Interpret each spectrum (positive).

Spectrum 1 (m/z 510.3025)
86.0974 <10> 104.0537 <5> 110.0706 <80> [C5H8N3+] 120.0802 <9> 129.1020 <5> 131.1143 <4> 136.0748 <11> [C8H10NO+] 138.0654 <5> [C6H8N3O+] 159.0892 <5> 159.1141 <5> 178.1335 <26> [C10H16N3+] 187.1063 <22> [C8H15N2O3+] 199.1792 <7> [C11H23N2O+] 201.1204 <4> 206.1297 <8> 215.1373 <5> 223.1550 <100> [C11H19N4O+] 224.1578 <12> 242.1493 <17> [C11H20N3O3+] 243.1348 <12> [C12H15N6+] 251.1493 <65> [C12H19N4O2+] 252.1526 <9> 288.1541 <5> [C12H22N3O5+] 344.1710 <6> 361.1967 <24> [C17H25N6O3+ (C6H15NO3 lost)] 362.1985 <8> 379.2083 <13> [C17H27N6O4+ (C6H13NO2 lost)] 510.3037 <28> [C23H40N7O6+ precursor]
Call: Ion C23H40N7O6+, likely [M+H]+ of C23H39N7O6; structure open. Estimated probability 0.73. Observed at 172 s.

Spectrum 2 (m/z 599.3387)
70.0653 <27> [C4H8N+] 86.0967 <69> [C5H12N+] 120.0811 <56> 130.0489 <22> [C5H8NO3+] 136.0746 <100> [C8H10NO+] 141.1019 <39> [C7H13N2O+] 147.0791 <21> [C10H11O+] 169.0973 <86> [C8H13N2O2+] 180.1001 <26> [C8H12N4O+•] 200.1364 <33> 201.1227 <67> [C9H17N2O3+] 226.1186 <28> [C10H16N3O3+] 229.1164 <46> 229.1544 <49> [C11H21N2O3+] 235.1185 <52> [C11H15N4O2+] 249.1602 <40> 263.1387 <68> [C14H19N2O3+] 277.1544 <29> [C15H21N2O3+] 282.1801 <30> [C14H24N3O3+] 322.1534 <21> [C19H20N3O2+] 326.1661 <27> [C10H24N5O7+] 342.1999 <22> 355.1611 <25> 371.2275 <56> 372.1906 <29> [C22H28O5+•] 379.2217 <25> [C20H31N2O5+] 397.2067 <24> [C18H29N4O6+] 563.3315 <23>
Call: Ion C27H47N6O9+, likely [M+H]+ of C27H46N6O9; structure open. A better scan would help confirm this. Estimated probability 0.90. Observed at 201 s.

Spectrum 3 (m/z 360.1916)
61.0122 <5> 70.0658 <4> [C4H8N+] 72.0813 <3> 84.0456 <5> 84.0806 <20> [C5H10N+] 86.0965 <16> [C5H12N+] 102.0500 <4> 104.0530 <12> 110.0684 <6> 115.0501 <4> [C4H7N2O2+] 120.0813 <4> 129.1015 <100> 130.1067 <7> 136.0729 <5> 139.0867 <4> 167.0824 <4> 169.0616 <6> 170.0593 <3> 183.1110 <3> 183.1499 <4> 186.1231 <21> [C8H16N3O2+ (C11H10O2 lost)] 188.0721 <12> 233.0912 <5> [C12H13N2O3+ (C7H13NO lost)] 243.1425 <9> 244.1608 <4> 314.2157 <5> 341.2212 <4> 342.2130 <4>
Call: Ion formula probably C19H26N3O4+. This ion alone may not settle the call. Estimated probability 0.83. Observed at 125 s.

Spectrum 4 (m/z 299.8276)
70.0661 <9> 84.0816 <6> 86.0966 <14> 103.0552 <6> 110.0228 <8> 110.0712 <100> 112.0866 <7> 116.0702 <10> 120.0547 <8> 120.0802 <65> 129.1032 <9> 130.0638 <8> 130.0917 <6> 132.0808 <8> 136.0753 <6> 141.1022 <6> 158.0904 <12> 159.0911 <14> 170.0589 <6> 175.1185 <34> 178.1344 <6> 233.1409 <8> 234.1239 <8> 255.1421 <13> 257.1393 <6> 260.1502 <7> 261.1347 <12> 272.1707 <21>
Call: Small ions: 86.0966 C5H12N+. Observed at 168 s.

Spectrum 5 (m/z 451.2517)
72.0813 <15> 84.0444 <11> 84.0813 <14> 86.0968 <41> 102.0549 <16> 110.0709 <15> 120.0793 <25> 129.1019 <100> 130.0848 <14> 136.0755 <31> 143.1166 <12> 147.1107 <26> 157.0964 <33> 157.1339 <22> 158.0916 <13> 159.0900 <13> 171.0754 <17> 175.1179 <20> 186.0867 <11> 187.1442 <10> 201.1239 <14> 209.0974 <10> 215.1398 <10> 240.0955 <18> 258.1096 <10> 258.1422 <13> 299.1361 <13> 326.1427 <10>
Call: Small ions: 171.0754 C7H11N2O3+, 158.0916 C6H12N3O2+, 157.0964 C7H13N2O2+, 136.0755 C8H10NO+, 110.0709 C5H8N3+, 102.0549 C4H8NO2+, 86.0968 C5H12N+, 84.0444 C4H6NO+. Observed at 165 s.

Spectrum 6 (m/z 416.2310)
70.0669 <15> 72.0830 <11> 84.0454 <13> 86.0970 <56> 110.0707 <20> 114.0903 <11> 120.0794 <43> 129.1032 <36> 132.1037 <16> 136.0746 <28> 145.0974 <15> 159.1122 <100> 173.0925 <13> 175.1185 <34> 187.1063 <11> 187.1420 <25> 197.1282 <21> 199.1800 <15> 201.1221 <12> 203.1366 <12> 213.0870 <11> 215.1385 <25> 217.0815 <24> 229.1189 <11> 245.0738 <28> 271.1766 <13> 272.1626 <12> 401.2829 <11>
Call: Small ions: 159.1122 C7H15N2O2+, 110.0707 C5H8N3+. Observed at 176 s.

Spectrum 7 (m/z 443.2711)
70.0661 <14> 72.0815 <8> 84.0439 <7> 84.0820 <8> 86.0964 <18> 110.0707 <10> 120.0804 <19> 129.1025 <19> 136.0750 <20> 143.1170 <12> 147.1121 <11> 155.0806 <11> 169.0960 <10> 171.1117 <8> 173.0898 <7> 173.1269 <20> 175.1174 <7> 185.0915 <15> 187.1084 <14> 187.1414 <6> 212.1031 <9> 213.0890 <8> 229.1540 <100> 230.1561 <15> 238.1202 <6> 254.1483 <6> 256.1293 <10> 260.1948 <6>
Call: Small ions: 147.1121 C6H15N2O2+, 110.0707 C5H8N3+, 86.0964 C5H12N+, 84.0439 C4H6NO+. Observed at 170 s.

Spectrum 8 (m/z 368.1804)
72.0803 <5> [C4H10N+] 86.0949 <4> 110.0720 <9> 114.0917 <11> [C6H12NO+] 120.0807 <12> 121.0819 <5> 136.0755 <27> [C8H10NO+] 147.0435 <6> [C9H7O2+] 157.0616 <9> 159.1121 <100> [C7H15N2O2+] 160.1135 <7> 165.0544 <15> [C9H9O3+] 173.1286 <4> [C8H17N2O2+ (C9H9NO4 lost)] 182.0826 <10> [C12H10N2+•] 187.1084 <6> 221.0902 <4> 225.0967 <5>
Call: [M+H]+ of C17H25N3O6; a weak lead is Ser-Val-Tyr, CC(C)C(NC(=O)C(N)CO)C(=O)NC(Cc1ccc(O)cc1)C(=O)O or something close to it. Estimated probability 0.52. Observed at 73 s.
Ranked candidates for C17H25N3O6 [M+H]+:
  Ser-Val-Tyr, CC(C)C(NC(=O)C(N)CO)C(=O)NC(Cc1ccc(O)cc1)C(=O)O (0.32)
  Val-Ser-Tyr, CC(C)C(N)C(=O)NC(CO)C(=O)NC(Cc1ccc(O)cc1)C(=O)O (0.09)
  not listed (0.59)

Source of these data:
Source: Mus musculus
Instrument: impact
Study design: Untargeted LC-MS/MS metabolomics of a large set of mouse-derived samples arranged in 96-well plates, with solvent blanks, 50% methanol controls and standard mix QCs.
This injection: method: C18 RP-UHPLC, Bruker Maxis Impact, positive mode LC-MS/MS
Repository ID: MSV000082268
